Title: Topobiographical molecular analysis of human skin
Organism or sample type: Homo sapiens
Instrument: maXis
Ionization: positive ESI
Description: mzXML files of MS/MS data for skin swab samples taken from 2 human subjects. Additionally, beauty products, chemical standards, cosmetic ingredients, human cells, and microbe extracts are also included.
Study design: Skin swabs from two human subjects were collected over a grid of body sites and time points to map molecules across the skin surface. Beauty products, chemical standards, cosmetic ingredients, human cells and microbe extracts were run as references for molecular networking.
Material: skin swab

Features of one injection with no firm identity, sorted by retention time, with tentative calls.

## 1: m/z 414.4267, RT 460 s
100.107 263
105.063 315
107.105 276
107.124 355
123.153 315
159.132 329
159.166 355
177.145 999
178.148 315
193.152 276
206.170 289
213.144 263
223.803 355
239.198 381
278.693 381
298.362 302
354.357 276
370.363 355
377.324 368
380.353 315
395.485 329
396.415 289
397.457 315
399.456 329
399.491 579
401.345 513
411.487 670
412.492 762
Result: Tentative composition C26H56NO2+. A better scan would help confirm this. Much of the strong signal is not assigned to this ion.

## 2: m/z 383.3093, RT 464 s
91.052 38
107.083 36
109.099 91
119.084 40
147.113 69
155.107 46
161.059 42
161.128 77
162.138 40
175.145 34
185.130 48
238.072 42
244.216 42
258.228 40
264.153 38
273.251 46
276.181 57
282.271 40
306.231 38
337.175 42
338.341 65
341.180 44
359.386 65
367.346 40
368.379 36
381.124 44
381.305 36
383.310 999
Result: Tentative composition C21H44NaO4+. Another ion of the same compound would help confirm this.

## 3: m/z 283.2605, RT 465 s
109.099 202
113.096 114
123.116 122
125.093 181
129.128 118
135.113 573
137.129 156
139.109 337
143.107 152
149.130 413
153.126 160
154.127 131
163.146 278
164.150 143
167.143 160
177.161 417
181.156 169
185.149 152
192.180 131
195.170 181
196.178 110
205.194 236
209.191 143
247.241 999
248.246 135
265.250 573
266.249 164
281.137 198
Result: Ion formula C18H35O2+; adduct and structure open.

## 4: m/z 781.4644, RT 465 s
111.046 67
111.075 50
159.119 52
160.107 54
172.132 59
181.118 59 C9H18NaO2+
207.097 52 C10H16NaO3+
227.069 50 C14H11O3+
265.139 59
270.717 50
277.210 54 C16H30NaO2+
291.266 52
313.172 70 C18H26NaO3+
314.296 52
369.145 67
401.204 67
421.351 54 C23H49O6+
441.209 52
456.337 56
469.251 88
479.307 52
509.300 56 C26H46NaO8+
513.954 59
743.468 52
760.507 56
779.479 88
779.532 52
781.470 999 C40H70NaO13+ precursor
Result: Ion C40H70NaO13+, likely [M+Na]+ of C40H70O13; structure open. Another ion of the same compound would help confirm this. Estimated probability 0.74.

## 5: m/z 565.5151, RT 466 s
121.097 81
125.130 94
149.128 100
151.075 84 C9H11O2+
157.119 125
171.151 94
177.114 122
191.181 94
227.195 119
247.243 115 C18H31+
248.254 91
249.135 134
264.293 97
265.251 999 C18H33O+
265.286 84 C19H37+
266.252 140
283.260 609 C18H35O2+
284.268 265
309.275 119 C20H37O2+
310.285 84
327.203 97
365.134 140
421.783 87
523.409 115
529.499 144 C36H65O2+
547.507 119 C36H67O3+
548.503 97
549.526 115
Result: Tentative composition C36H69O4+. Estimated probability 0.60.

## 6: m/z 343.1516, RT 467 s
105.031 340 C7H5O+
106.035 40
123.876 36
125.072 31
137.130 31
149.129 44
163.074 999 C10H11O2+
164.077 190
167.142 32
175.035 40
181.049 32
181.161 40
235.239 31
282.254 44
299.255 32
304.345 47
311.181 47
340.386 55
341.396 52
Result: Tentative composition C20H23O5+. A better scan would help confirm this. Estimated probability 0.67.
Chance of each structure for C20H22O5 [M+H]+: Di(propylene glycol) dibenzoate, CC(COCC(C)OC(=O)c1ccccc1)OC(=O)c1ccccc1, p=19% | 2-(2-benzoyloxypropoxy)propyl benzoate, CC(COC(=O)c1ccccc1)OCC(C)OC(=O)c1ccccc1, p=11% | 3-(3-benzoyloxypropoxy)propyl benzoate, O=C(OCCCOCCCOC(=O)c1ccccc1)c1ccccc1, p=6% | none of these, p=64%

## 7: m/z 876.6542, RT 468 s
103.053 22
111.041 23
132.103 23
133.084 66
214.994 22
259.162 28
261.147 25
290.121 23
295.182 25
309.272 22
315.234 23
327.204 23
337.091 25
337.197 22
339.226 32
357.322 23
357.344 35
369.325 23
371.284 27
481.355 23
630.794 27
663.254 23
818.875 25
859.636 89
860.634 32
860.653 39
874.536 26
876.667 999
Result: Ion formula C44H94NO15+; adduct and structure open. A better scan would help confirm this.

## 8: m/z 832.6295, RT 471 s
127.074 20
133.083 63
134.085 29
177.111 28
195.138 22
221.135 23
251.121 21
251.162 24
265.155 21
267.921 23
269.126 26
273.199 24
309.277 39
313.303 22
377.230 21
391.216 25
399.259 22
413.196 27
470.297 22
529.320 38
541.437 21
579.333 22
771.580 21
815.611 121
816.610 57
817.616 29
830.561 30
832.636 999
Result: Ion formula C42H90NO14+; adduct and structure open. A better scan would help confirm this.

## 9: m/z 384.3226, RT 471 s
95.083 58
103.053 54 C8H7+
104.914 52
105.068 160 C8H9+
106.069 68
117.071 38 C9H9+
122.095 383 C8H12N+
123.096 38
127.070 38
135.116 70 C10H15+
147.121 42
161.128 72
163.142 40
167.086 46 C13H11+
190.168 44
205.144 40
232.167 70 C15H22NO+
238.158 44
245.226 82 C18H29+
247.186 46
288.241 40
297.111 52
299.271 46 C22H35+
307.241 44 C23H31+
351.272 44
381.303 50
382.397 40
384.323 999 C26H42NO+ precursor
Result: Tentatively the lipid FA 18:2 amide of phenethylamine (C26H41NO, [M+H]+). Estimated probability 0.58.

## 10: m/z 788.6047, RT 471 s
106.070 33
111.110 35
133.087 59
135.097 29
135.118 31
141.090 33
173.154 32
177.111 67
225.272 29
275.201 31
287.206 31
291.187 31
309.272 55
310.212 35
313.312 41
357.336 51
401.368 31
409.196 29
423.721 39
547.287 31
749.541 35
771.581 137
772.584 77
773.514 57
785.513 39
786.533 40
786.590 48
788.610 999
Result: Ion formula C40H86NO13+; adduct and structure open. A better scan would help confirm this.

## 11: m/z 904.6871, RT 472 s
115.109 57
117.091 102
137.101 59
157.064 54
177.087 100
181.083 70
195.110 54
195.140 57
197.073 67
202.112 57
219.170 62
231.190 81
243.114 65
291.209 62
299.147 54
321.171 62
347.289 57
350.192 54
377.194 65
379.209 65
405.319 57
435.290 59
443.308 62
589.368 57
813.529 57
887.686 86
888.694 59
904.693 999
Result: Tentative composition C46H98NO15+. Another ion of the same compound would help confirm this.

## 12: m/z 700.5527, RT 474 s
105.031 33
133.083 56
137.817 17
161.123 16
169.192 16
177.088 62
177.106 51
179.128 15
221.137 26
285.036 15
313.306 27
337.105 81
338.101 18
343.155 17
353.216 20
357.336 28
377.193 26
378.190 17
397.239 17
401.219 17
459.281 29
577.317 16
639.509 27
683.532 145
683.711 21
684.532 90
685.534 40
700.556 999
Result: Tentative composition C36H78NO11+. A better scan would help confirm this.

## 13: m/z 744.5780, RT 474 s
106.068 41
117.089 44 C6H13O2+
133.083 65
141.161 39
173.153 54 C10H21O2+
175.090 43
177.106 43
185.132 43 C14H17+
204.169 44
205.147 39
227.059 48
231.210 43 C17H27+
255.157 41 C14H23O4+
265.154 39
277.113 48
283.260 39 C18H35O2+
309.290 44
337.109 43
362.169 50
371.226 41 C16H35O9+
397.374 43
401.236 44 C17H37O10+
405.320 43 C22H45O6+
727.559 183 C38H79O12+
728.559 48
741.632 46
742.652 50
744.581 999 C38H82NO12+ precursor
Result: Tentative composition C38H82NO12+. A better scan would help confirm this. Estimated probability 0.88.

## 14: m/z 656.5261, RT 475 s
105.034 34 C7H5O+
107.082 31
111.110 28
115.068 28
117.093 28
133.091 50
141.104 29
141.163 41 C10H21+
161.111 28
177.113 70
203.156 32
221.146 32
263.203 36
269.284 32 C18H37O+
313.308 69 C20H41O2+
338.107 41
357.334 73 C22H45O3+
365.127 34
397.393 29
415.260 48
465.343 31
466.385 31
639.502 379 C34H71O10+
640.511 220
641.511 66
653.434 37
653.488 38
656.531 999 C34H74NO10+ precursor
Result: Ion C34H74NO10+, likely [M+NH4]+ of C34H70O10; structure open. A better scan would help confirm this. Estimated probability 0.78.
Chance of each structure for C34H70O10 [M+NH4]+: CCCCCCCCCCCCCCCCOCCOCCOCCOCCOCCOCCOCCOCCOCCO, p=37% | none of these, p=63%

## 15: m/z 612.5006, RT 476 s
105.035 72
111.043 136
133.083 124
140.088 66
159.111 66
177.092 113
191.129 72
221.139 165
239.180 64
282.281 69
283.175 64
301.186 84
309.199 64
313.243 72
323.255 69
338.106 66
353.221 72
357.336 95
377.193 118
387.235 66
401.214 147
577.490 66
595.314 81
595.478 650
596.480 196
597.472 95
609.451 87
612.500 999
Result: Tentative composition C32H70NO9+. A better scan would help confirm this.
